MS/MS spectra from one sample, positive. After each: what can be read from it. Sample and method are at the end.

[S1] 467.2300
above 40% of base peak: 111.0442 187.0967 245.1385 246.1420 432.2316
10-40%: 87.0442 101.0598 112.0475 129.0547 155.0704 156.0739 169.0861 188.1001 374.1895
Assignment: Small ions: 169.0861 C9H13O3+, 155.0704 C8H11O3+, 129.0547 C6H9O3+, 111.0442 C6H7O2+, 101.0598 C5H9O2+, 87.0442 C4H7O2+. Retention time: 433 s.

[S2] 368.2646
above 40% of base peak: 101.0599 [C5H9O2+]
10-40%: 117.0547 [C5H9O3+] 155.1068 [C9H15O2+]
below 10%: 113.0598 [C6H9O2+] 117.0910 129.0911 [C7H13O2+] 287.1645 305.1750 315.1596 333.1704 351.1813
Assignment: Ion formula probably C17H38NO7+. Confidence 0.72. Retention time: 431 s.

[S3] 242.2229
above 40% of base peak: 242.2231 [precursor]
10-40%: 140.1184 [C7H14N3+] 182.1542 [C11H20NO+]
below 10%: 84.0446 [C4H6NO+] 100.1122 [C6H14N+] 119.0858 [C9H11+] 141.1387 [C8H17N2+] 154.1340 [C8H16N3+] 161.1328 168.1385 [C10H18NO+] 168.1751 [C11H22N+] 207.1379 210.1968 [C12H24N3+] 224.1648
Assignment: C13H28N3O+; most likely C13H27N3O as [M+H]+. No structure assigned. Confidence 0.71. Retention time: 425 s.

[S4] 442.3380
above 40% of base peak: 117.0911 [C6H13O2+] 175.1332 [C9H19O3+]
10-40%: 83.0858 [C6H11+] 89.0599 [C4H9O2+] 111.0806 [C7H11O+] 133.0861 [C6H13O3+] 143.1069 [C8H15O2+] 155.1068 [C9H15O2+] 177.1125 [C8H17O4+] 233.1751 [C12H25O4+] 425.3122 [C21H45O8+]
below 10%: 115.0755 [C6H11O2+] 251.1855 [C12H27O5+] 393.2481
Assignment: Tentatively PPG (7), CC(O)COC(C)COC(C)COC(C)COC(C)COC(C)COC(C)CO (C21H44O8, [M+NH4]+). Class: Organooxygen compounds. Confidence 0.69. Retention time: 420 s.
Candidates for C21H44O8 [M+NH4]+, with the chance of each: PPG (7), CC(O)COC(C)COC(C)COC(C)COC(C)COC(C)COC(C)CO, p=69%; CC(O)COCC(C)OCC(C)OCC(C)OCC(C)OCC(C)OCC(C)O, p=4%; something else, p=27%

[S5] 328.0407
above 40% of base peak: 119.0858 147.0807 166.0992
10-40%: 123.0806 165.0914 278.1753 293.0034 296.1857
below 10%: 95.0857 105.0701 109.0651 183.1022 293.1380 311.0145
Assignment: Mass differences fit H2O + NH3 to 293.0034. Small ions: 123.0806 C8H11O+, 119.0858 C9H11+, 109.0651 C7H9O+, 105.0701 C8H9+, 95.0857 C7H11+. Formula candidates: C14H15ClNO4S+, score 0.36. Retention time: 413 s.

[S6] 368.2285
above 40% of base peak: 117.0548 [C5H9O3+]
10-40%: 101.0599 [C5H9O2+] 129.0912 [C7H13O2+] 161.0813 [C7H13O4+]
below 10%: 97.0650 [C6H9O+] 103.0392 141.0912 [C8H13O2+] 287.1646 305.1749 315.1591 319.1548 333.1703 333.2066 351.1812
Assignment: C16H34NO8+; most likely C16H30O8 as [M+NH4]+. No structure assigned. Confidence 0.89. Retention time: 435 s.

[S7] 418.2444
above 40% of base peak: 111.0443 [C6H7O2+] 149.0601 [C9H9O2+] 156.1024 [C8H14NO2+] 245.1385 [C12H21O5+]
10-40%: 85.0287 [C4H5O2+] 99.0442 [C5H7O2+] 101.0599 [C5H9O2+] 128.1072 [C7H14NO+] 129.0551 [C6H9O3+] 169.0865 [C9H13O3+] 187.0970 [C9H15O4+] 214.1441 [C11H20NO3+] 233.1171 277.1437
Assignment: C20H36NO8+; most likely C20H35NO8 as [M+H]+. No structure assigned. Confidence 0.86. Retention time: 408 s.

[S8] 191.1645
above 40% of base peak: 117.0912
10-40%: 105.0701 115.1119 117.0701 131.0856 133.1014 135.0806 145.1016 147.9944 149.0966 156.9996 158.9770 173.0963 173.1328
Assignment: C10H23O3+; most likely C10H22O3 as [M+H]+. No structure assigned. Retention time: 404 s.

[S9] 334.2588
above 40% of base peak: 193.1591 221.1541 [C14H21O2+] 239.1643 [C14H23O3+]
10-40%: 81.0702 [C6H9+] 95.0857 [C7H11+] 119.0856 [C9H11+] 123.0806 [C8H11O+] 219.1742 [C15H23O+] 253.1046 298.9687 316.1588 316.1937 317.1382 317.1749
Assignment: C17H36NO5+; most likely C17H32O5 as [M+NH4]+. No structure assigned. A better scan would help confirm this. Confidence 0.85. Retention time: 430 s.

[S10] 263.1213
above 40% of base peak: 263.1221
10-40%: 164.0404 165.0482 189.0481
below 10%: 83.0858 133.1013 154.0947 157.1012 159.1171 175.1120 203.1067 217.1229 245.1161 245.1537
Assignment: Small ions: 159.1171 C12H15+, 157.1012 C12H13+, 133.1013 C10H13+, 83.0858 C6H11+. Formula candidates: C14H19N2OS+, score 0.42. Retention time: 431 s.

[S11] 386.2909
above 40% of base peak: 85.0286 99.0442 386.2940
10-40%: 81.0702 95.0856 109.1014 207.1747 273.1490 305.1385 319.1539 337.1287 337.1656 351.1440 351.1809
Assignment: Small ions: 109.1014 C8H13+, 99.0442 C5H7O2+, 95.0856 C7H11+, 85.0286 C4H5O2+, 81.0702 C6H9+. Formula candidates: C21H40NO5+, score 0.26. Retention time: 412 s.

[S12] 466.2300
above 40% of base peak: 111.0442 [C6H7O2+] 187.0967 [C9H15O4+] 245.1385 [C12H21O5+]
10-40%: 87.0442 [C4H7O2+] 101.0598 [C5H9O2+] 129.0547 [C6H9O3+] 155.0704 [C8H11O3+] 169.0861 [C9H13O3+] 227.1281 [C12H19O4+] 373.1862 [C18H29O8+] 431.2282
below 10%: 83.0493 [C5H7O+] 173.0810 [C8H13O4+] 259.1177 [C12H19O6+]
Assignment: Ion formula probably C20H36NO11+. Confidence 0.68. Retention time: 434 s.
Candidates for C20H32O11 [M+NH4]+, with the chance of each: CC(O)CC(=O)OC(C)CC(=O)OC(C)CC(=O)OC(C)CC(=O)OC(C)CC(=O)O, p=36%; something else, p=64%

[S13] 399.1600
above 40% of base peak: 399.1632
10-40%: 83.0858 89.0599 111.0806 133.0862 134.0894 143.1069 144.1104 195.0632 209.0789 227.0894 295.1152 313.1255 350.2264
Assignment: Small ions: 143.1069 C8H15O2+, 133.0862 C6H13O3+, 111.0806 C7H11O+, 89.0599 C4H9O2+, 83.0858 C6H11+. Retention time: 414 s.

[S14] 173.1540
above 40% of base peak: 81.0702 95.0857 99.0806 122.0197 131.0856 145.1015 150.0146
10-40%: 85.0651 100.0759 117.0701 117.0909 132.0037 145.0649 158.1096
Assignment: C10H21O2+; most likely C10H20O2 as [M+H]+. No structure assigned. Retention time: 414 s.

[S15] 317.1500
above 40% of base peak: 257.1291 [C15H17N2O2+] 285.1236 [C16H17N2O3+]
10-40%: 229.1355 243.1137 [C14H15N2O2+]
below 10%: 107.0857 119.0857 [C9H11+] 145.1011 183.1172 197.1329 [C15H17+] 212.1068 [C14H14NO+] 225.1288 240.1023 [C15H14NO2+] 271.1691 299.1641
Assignment: C17H21N2O4+; most likely C17H20N2O4 as [M+H]+. No structure assigned. Confidence 0.83. Retention time: 418 s.

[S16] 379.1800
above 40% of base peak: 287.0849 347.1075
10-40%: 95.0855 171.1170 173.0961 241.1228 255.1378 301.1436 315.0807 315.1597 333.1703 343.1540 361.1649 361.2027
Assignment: Small ions: 171.1170 C13H15+, 95.0855 C7H11+. Retention time: 428 s.

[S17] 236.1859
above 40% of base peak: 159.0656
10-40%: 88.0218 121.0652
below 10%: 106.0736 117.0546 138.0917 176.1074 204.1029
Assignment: No annotation. Retention time: 416 s.

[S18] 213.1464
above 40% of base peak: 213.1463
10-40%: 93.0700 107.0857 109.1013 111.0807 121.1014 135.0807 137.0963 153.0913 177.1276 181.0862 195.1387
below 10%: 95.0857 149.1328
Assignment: Ion formula probably C10H22NaO3+. Another ion of the same compound would help confirm this. Retention time: 405 s.

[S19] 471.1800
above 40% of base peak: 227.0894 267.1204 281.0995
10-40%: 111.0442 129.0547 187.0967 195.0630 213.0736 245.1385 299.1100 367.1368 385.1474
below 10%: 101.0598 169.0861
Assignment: Small ions: 169.0861 C9H13O3+, 129.0547 C6H9O3+, 111.0442 C6H7O2+, 101.0598 C5H9O2+. Retention time: 433 s.

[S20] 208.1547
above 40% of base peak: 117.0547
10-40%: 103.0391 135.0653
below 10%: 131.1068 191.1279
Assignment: C9H22NO4+; most likely C9H18O4 as [M+NH4]+. No structure assigned. Some main peaks are unassigned, so the spectrum may be mixed. Retention time: 415 s.

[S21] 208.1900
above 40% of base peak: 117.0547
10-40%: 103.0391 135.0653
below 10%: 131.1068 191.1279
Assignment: Not annotated. Retention time: 414 s.

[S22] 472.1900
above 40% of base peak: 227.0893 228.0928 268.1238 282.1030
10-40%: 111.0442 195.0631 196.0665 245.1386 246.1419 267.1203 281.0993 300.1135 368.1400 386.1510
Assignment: Small ions: 111.0442 C6H7O2+. Retention time: 433 s.

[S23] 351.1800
above 40% of base peak: 81.0703 [C6H9+] 91.0545 [C7H7+] 93.0701 [C7H9+] 101.0599 [C5H9O2+] 105.0701 [C8H9+] 107.0857 [C8H11+] 109.1015 [C8H13+] 133.1013 [C10H13+] 145.1015 [C11H13+] 273.1493 [C17H21O3+] 287.1643 [C18H23O3+] 315.1590 [C19H23O4+] 333.1694 [C19H25O5+] 351.1794 [precursor]
Assignment: C19H27O6+; most likely C19H26O6 as [M+H]+. No structure assigned. Confidence 0.84. Retention time: 438 s.

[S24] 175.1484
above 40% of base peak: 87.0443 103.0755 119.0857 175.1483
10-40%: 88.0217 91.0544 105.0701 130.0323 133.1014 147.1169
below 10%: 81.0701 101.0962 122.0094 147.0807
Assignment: Composition C13H19+; not identified further. Some main peaks are unassigned, so the spectrum may be mixed. Retention time: 430 s.

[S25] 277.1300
above 40% of base peak: 157.0499 [C7H9O4+]
10-40%: 133.0498 [C5H9O4+] 155.0706 [C8H11O3+] 156.0741 260.1213
below 10%: 87.0443 [C4H7O2+] 88.0476 105.0184 [C3H5O4+] 129.0184 [C5H5O4+] 139.0028 173.0813 174.0846 203.0916 [C9H15O5+] 242.1108
Assignment: [M+H]+ of C12H20O7; a weak lead is Triethyl citrate, CCOC(=O)CC(O)(CC(=O)OCC)C(=O)OCC or something close to it. Confidence 0.60. Retention time: 410 s.
Candidates for C12H20O7 [M+H]+, with the chance of each: Triethyl citrate, CCOC(=O)CC(O)(CC(=O)OCC)C(=O)OCC, p=20%; something else, p=80%

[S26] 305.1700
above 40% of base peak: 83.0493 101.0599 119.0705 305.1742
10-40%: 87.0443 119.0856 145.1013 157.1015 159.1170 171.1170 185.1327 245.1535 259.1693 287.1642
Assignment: Small ions: 171.1170 C13H15+, 159.1170 C12H15+, 157.1015 C12H13+, 145.1013 C11H13+, 119.0856 C9H11+, 119.0705 C5H11O3+, 101.0599 C5H9O2+, 87.0443 C4H7O2+, 83.0493 C5H7O+. Retention time: 428 s.

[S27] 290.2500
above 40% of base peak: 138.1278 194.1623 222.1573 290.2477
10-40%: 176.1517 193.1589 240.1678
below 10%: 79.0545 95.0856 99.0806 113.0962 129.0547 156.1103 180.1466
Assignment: Small ions: 79.0545 C6H7+. Retention time: 431 s.

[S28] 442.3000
above 40% of base peak: 117.0912 [C6H13O2+] 175.1332 [C9H19O3+]
10-40%: 83.0858 [C6H11+] 89.0599 [C4H9O2+] 111.0806 [C7H11O+] 115.0756 [C6H11O2+] 127.0755 [C7H11O2+] 143.1069 [C8H15O2+] 233.1751 [C12H25O4+] 425.3114
below 10%: 99.0442 [C5H7O2+] 117.0548 [C5H9O3+] 133.0862 [C6H13O3+] 155.1069 [C9H15O2+]
Assignment: C20H44NO9+; most likely C20H40O9 as [M+NH4]+. No structure assigned. Confidence 0.88. Retention time: 423 s.

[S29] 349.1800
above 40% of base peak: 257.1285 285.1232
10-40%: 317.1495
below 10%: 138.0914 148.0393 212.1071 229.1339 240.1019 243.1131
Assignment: Reads as metal adduct ion. Confidence 0.55. Retention time: 421 s.

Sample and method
Source given for the study: environmental samples
MS platform: Q Exactive
Preparation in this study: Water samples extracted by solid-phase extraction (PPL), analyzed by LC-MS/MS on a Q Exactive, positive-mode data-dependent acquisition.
Extract: solid-phase extraction (PPL)
Setting: coral reef, Moorea
Material: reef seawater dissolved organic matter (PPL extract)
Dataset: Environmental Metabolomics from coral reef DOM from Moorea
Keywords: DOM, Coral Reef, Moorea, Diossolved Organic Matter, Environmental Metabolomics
